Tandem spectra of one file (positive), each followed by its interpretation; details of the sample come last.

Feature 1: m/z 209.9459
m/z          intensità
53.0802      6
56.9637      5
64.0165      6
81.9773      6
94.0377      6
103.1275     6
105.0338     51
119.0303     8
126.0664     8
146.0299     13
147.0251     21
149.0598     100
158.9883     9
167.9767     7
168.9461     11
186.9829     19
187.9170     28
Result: Likely inorganic or metal-containing ion. A better scan would help confirm this. RT = 8.8 min

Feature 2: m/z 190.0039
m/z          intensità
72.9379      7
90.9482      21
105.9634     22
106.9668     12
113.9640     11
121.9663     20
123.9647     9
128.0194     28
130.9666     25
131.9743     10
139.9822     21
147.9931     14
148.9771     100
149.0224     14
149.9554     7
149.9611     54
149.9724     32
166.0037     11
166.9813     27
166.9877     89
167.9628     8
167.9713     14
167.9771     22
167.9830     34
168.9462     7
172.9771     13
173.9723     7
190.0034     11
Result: Likely inorganic or metal-containing ion. RT = 8.8 min

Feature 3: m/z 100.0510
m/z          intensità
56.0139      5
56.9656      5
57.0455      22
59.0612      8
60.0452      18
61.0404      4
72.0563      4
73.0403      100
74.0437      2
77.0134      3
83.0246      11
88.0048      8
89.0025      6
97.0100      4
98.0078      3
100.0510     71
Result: Precursor loses NH3 to 83.0246, HCN to 73.0403, HNCO to 57.0455. Low-mass fragments fit 83.0246 C3H3N2O+. No confident formula. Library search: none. RT = 8.8 min

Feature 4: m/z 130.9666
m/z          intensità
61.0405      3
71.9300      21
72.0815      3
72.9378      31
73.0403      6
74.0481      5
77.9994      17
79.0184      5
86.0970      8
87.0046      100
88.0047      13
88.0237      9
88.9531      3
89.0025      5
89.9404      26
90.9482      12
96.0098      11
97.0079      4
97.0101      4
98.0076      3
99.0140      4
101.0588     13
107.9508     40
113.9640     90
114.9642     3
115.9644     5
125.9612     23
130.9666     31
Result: Likely iron adduct ion: FeC2H5NO2+. RT = 8.8 min

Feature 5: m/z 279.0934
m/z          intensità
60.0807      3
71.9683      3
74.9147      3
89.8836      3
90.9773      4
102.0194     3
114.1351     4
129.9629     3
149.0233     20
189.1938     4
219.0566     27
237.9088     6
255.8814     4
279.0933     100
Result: The ion is C18H16OP+. A better scan would help confirm this. RT = 8.8 min

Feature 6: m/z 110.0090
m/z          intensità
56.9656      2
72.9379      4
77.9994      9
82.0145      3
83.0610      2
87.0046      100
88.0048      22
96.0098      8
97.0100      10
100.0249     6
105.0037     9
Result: Likely magnesium adduct ion: MgC3H4NO2+. RT = 8.9 min

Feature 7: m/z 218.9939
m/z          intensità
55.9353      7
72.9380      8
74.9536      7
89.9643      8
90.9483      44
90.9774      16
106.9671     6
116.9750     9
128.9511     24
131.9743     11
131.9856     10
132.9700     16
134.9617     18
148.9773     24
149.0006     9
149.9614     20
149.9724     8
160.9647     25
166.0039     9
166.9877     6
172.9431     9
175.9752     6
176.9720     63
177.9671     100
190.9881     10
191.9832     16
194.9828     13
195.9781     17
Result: Likely inorganic or metal-containing ion. RT = 8.9 min

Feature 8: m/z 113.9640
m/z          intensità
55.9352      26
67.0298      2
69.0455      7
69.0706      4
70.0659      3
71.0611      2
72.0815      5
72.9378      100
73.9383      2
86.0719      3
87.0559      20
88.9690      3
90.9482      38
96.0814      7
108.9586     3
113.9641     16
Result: Likely iron adduct ion: FeC2H4NO+. RT = 9.0 min

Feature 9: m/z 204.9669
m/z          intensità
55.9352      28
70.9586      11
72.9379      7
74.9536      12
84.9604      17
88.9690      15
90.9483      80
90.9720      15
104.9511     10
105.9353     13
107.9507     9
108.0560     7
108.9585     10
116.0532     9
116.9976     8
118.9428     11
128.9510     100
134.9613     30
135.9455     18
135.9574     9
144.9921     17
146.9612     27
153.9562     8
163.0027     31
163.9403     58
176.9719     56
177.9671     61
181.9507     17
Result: Likely inorganic or metal-containing ion. RT = 9.0 min

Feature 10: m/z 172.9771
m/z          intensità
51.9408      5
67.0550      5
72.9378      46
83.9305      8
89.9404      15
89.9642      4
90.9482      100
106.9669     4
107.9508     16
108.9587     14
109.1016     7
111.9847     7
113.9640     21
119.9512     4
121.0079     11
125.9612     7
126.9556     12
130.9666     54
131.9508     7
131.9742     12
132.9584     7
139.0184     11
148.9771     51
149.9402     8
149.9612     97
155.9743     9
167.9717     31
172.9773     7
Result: Likely inorganic or metal-containing ion. RT = 9.0 min

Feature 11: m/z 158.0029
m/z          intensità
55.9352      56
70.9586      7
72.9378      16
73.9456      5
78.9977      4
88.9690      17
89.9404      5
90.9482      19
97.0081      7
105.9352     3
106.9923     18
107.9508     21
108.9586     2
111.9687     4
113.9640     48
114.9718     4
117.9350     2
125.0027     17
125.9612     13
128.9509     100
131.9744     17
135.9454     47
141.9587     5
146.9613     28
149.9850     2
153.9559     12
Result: Likely inorganic or metal-containing ion. RT = 9.1 min

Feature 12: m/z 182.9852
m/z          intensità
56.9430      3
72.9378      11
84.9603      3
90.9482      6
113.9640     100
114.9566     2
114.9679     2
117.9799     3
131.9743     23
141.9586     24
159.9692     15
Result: Likely inorganic or metal-containing ion. RT = 9.1 min

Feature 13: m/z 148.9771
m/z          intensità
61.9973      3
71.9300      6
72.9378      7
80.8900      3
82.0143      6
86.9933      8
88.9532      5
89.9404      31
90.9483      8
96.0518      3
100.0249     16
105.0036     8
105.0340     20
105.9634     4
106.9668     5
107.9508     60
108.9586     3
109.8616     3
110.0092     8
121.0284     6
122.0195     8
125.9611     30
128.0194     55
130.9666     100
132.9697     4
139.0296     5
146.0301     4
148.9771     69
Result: Likely inorganic or metal-containing ion. RT = 9.1 min

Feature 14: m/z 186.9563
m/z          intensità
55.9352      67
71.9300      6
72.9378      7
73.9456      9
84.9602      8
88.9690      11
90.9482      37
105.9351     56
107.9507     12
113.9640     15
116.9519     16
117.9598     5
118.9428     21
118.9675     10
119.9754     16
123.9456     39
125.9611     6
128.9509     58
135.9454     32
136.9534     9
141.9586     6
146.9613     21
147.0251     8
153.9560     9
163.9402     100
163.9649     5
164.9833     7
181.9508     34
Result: Likely inorganic or metal-containing ion. RT = 9.1 min

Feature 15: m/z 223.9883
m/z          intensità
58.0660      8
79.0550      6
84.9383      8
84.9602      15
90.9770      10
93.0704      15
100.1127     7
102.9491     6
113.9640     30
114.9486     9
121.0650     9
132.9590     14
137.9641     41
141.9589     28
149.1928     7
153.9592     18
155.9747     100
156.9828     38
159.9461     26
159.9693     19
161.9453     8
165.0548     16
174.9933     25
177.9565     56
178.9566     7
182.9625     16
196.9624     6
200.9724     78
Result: Likely inorganic or metal-containing ion. RT = 9.1 min

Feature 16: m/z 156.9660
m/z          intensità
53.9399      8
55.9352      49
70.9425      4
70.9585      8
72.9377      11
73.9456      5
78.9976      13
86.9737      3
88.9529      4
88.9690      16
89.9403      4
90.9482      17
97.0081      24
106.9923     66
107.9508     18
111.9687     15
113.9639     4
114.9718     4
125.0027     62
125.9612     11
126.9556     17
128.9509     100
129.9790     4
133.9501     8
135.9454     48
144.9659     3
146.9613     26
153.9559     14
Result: Likely inorganic or metal-containing ion. RT = 9.2 min

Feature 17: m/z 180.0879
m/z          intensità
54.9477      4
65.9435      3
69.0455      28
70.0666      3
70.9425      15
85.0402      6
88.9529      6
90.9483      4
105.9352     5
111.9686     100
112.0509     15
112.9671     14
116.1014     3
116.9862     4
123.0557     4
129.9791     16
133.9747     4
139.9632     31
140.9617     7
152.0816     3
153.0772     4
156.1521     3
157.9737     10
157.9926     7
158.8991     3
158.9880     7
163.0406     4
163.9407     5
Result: Low-mass fragments fit 112.0509 C4H6N3O+, 85.0402 C3H5N2O+. No confident formula. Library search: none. RT = 9.2 min

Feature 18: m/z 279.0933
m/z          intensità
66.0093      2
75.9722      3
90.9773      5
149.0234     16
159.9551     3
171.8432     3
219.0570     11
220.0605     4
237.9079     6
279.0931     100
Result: The ion is C18H16OP+. A better scan would help confirm this. RT = 9.2 min

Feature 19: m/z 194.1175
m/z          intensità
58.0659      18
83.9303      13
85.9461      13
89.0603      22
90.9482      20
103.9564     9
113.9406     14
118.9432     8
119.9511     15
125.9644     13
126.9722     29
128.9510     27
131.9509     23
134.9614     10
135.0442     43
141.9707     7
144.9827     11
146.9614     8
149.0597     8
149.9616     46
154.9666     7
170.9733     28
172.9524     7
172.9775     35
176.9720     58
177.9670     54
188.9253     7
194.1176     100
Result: The ion is C11H16NO2+. A better scan would help confirm this. Much of the strong signal is not assigned to this ion. RT = 9.2 min

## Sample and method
Source given for the study: Homo sapiens
Acquired on: Q Exactive
Study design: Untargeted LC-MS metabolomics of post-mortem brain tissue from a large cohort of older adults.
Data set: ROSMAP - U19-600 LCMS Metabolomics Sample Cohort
Tags: brain
